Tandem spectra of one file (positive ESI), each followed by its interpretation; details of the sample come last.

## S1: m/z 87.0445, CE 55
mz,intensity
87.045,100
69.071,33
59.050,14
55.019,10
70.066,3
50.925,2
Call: Precursor loses CO to 59.050, CH4O to 55.019. Observed at 8.5 min.

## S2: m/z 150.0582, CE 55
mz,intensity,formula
56.050,100,C3H6N+
61.011,68,C2H5S+
65.039,58,C5H5+
121.028,50,
104.053,25,C4H10NS+
121.040,15,
133.032,15,C5H9O2S+
87.027,14,C4H7S+
102.055,14,C4H8NO2+
111.044,13,
122.032,12,
93.034,12,
74.024,8,C2H4NO2+
66.043,7,
74.061,7,C3H8NO+
93.070,4,
55.019,4,C3H3O+
98.036,4,
109.101,4,
105.070,3,
112.048,2,
57.054,2,
95.086,2,
94.037,2,
67.055,2,
75.027,2,
115.008,2,
81.070,2,
Call: Tentatively Methionine, CSCCC(N)C(=O)O (C5H11NO2S, [M+H]+). Confidence 0.54. Observed at 8.8 min.
Ranked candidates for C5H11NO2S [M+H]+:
Methionine, CSCCC(N)C(=O)O: 0.54
none of these: 0.46

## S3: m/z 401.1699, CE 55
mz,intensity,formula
179.085,100,C14H11+
115.039,76,C5H7O3+
87.044,33,C4H7O2+
178.077,27,C14H10+•
55.019,25,C3H3O+
180.089,11,
116.034,3,
116.042,2,
107.070,2,
365.195,2,
380.860,2,
84.022,2,
Call: Ion formula probably C21H25N2O6+. Confidence 0.60. Observed at 8.6 min.

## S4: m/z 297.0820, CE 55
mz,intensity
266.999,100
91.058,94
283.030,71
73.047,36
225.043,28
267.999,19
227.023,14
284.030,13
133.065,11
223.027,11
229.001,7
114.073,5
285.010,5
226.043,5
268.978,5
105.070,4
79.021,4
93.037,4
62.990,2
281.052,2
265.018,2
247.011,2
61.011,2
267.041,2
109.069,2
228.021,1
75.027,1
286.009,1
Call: Likely siloxane background ion. Confidence 0.95. Observed at 8.8 min.

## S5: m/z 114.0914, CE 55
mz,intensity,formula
55.019,100,C3H3O+
87.045,58,
Call: Composition C6H12NO+; not identified further. This scan alone may not settle the call. Confidence 0.98. Observed at 8.6 min.

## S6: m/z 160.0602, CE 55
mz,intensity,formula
70.066,100,C4H8N+
114.055,15,C5H8NO2+
71.069,3,
116.071,3,
Call: Tentatively pyrrolidine-1,2-dicarboxylic acid, O=C(O)C1CCCN1C(=O)O (C6H9NO4, [M+H]+). Class: Carboxylic acids and derivatives. Confidence 0.56. Observed at 8.5 min.
Ranked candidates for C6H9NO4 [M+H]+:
pyrrolidine-1,2-dicarboxylic acid, O=C(O)C1CCCN1C(=O)O: 0.56
O=COC(=O)OC1CCCN1 (in silico): 0.03
none of these: 0.41

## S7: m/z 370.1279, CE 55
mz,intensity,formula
179.085,100,C14H11+
178.077,71,C14H10+•
115.039,39,C5H7O3+
87.045,31,C4H7O2+
55.019,25,C3H3O+
180.089,5,
88.956,1,
134.842,1,
126.163,1,
105.964,1,
59.026,1,
127.973,1,
51.956,1,
Call: Ion formula probably C20H20NO6+. Class: Fluorenes. Another ion of the same compound would help confirm this. Confidence 0.89. Observed at 8.6 min.

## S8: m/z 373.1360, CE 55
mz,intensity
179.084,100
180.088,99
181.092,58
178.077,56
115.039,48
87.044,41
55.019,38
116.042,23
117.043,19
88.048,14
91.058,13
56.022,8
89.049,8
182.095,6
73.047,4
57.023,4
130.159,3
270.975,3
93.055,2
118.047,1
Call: By mass alone: 115.039 C5H7O3+, 87.044 C4H7O2+. Observed at 8.6 min.

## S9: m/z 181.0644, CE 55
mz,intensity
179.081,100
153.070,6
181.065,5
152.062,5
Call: Likely formula C13H8O ([M+H]+, ion C13H9O+). Some main peaks are unassigned, so the spectrum may be mixed. The spectrum may be mixed. Observed at 8.6 min.

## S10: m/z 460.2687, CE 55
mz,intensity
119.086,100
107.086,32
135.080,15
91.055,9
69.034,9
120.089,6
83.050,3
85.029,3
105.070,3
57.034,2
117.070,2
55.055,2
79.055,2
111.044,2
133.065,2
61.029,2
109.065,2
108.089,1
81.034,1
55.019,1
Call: Tentative formulas, best first: C26H38NO6+, score 0.83. If C26H38NO6+: fragment formulas: 135.080 C9H11O+, 119.086 C9H11+, 107.086 C8H11+, 91.055 C7H7+, 69.034 C4H5O+. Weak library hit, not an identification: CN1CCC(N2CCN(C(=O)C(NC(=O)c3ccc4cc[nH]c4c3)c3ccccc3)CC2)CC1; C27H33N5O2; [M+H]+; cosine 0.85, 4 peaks. Observed at 8.9 min.

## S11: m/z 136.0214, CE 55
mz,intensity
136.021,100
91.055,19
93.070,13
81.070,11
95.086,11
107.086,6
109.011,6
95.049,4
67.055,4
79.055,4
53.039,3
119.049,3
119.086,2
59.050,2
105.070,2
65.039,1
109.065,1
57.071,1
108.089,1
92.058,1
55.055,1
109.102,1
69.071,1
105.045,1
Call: Ion formula probably C7H6NS+. Observed at 8.8 min.

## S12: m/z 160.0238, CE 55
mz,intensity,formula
70.029,100,C3H4NO+
56.014,92,C2H2NO+
88.040,89,C3H6NO2+
55.019,70,C3H3O+
60.009,70,CH2NO2+
116.034,65,C4H6NO3+
105.070,15,
54.035,12,C3H4N+
146.072,10,
60.045,9,C2H6NO+
72.045,7,C3H6NO+
119.085,7,
70.066,5,
133.101,4,
121.065,4,
57.071,4,
91.055,3,
81.070,2,
69.993,2,
57.018,2,
132.026,2,
80.010,2,
Call: Likely formula C5H5NO5 ([M+H]+, ion C5H6NO5+). Confidence 0.84. Observed at 8.6 min.
Ranked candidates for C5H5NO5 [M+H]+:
(2,5-dioxopyrrolidin-1-yl) hydrogen carbonate, O=C(O)ON1C(=O)CCC1=O: 0.49
7-hydroxy-1,3-dioxa-7-azaspiro[3.4]octane-2,8-dione, O=C1OC2(CCN(O)C2=O)O1: 0.03
none of these: 0.48

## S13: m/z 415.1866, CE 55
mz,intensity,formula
119.086,100,C9H11+
91.055,12,C7H7+
120.089,5,
117.070,4,
107.086,3,
103.054,2,
79.055,2,
104.062,1,
133.065,1,
Call: Ion formula probably C22H27N2O6+. This scan alone may not settle the call. Confidence 0.73. The spectrum may be mixed. Observed at 8.8 min.

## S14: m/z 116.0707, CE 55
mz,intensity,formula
70.066,100,C4H8N+
93.037,14,
116.071,11,C5H10NO2+ precursor
75.027,10,
55.019,7,C3H3O+
71.069,3,
87.045,3,
55.055,2,
59.050,2,
Call: Tentatively Proline, O=C(O)C1CCCN1 (C5H9NO2, [M+H]+). Confidence 0.69. Observed at 8.5 min.
Ranked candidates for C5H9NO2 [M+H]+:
Proline, O=C(O)C1CCCN1: 0.69
none of these: 0.31

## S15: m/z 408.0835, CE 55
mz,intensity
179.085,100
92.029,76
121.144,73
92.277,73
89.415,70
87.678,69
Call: Ion formula probably C20H19KNO6+. Another ion of the same compound would help confirm this. Some main peaks are unassigned, so the spectrum may be mixed. Observed at 8.7 min.

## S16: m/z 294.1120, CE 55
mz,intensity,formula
179.085,100,C14H11+
178.077,69,C14H10+•
180.089,10,
130.159,5,
165.070,4,C13H9+
116.034,4,C4H6NO3+
72.045,3,
70.029,3,
88.040,2,
100.076,2,
177.069,2,
88.113,1,
56.014,1,
55.019,1,
Call: Ion formula probably C18H16NO3+. Class: Fluorenes. Confidence 0.52. Observed at 8.6 min.

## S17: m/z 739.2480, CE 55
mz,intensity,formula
179.085,100,C14H11+
115.039,60,C5H7O3+
178.077,43,C14H10+•
87.045,29,C4H7O2+
55.019,21,C3H3O+
180.088,6,
116.034,2,
116.042,1,
Call: Ion formula probably C40H39N2O12+. Confidence 0.56. Observed at 8.5 min.
Ranked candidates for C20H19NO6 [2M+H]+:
COC(=O)CCC(=O)ONC(=O)OCC1c2ccccc2-c2ccccc21 (in silico): 0.19
none of these: 0.81

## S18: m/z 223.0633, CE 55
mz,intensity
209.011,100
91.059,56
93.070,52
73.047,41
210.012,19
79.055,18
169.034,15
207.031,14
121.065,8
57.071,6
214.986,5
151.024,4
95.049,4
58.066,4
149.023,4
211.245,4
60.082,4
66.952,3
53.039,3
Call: By mass alone: 121.065 C8H9O+, 93.070 C7H9+, 79.055 C6H7+. Observed at 8.7 min.

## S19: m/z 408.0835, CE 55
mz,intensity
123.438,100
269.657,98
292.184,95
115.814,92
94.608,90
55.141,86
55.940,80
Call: Ion formula probably C20H19KNO6+. Another ion of the same compound would help confirm this. Some main peaks are unassigned, so the spectrum may be mixed. Observed at 8.5 min.

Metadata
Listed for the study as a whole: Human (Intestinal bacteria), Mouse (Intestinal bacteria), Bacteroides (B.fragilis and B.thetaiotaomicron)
MS platform: Thermo Q-Exactive HF
Time: 24 h
Material: microbial cells
Method: Fmoc-derivatization-LC-HRMS
Treatment: 13C-labelled inulin tracer
Run details: sample source: Human feces
Data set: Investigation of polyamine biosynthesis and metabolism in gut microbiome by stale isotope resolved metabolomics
